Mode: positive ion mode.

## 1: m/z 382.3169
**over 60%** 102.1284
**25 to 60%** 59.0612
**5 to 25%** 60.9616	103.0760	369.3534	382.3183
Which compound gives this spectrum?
Small ions: 103.0760 C5H11O2+, 102.1284 C6H16N+. RT = 625 s

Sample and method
Organism: Homo sapiens
Study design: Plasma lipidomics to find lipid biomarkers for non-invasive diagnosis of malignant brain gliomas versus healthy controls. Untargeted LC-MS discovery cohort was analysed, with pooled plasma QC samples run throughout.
Material: plasma
Method: positive mode (ESI+)
Extract: chloroform/methanol (2:1)
Study: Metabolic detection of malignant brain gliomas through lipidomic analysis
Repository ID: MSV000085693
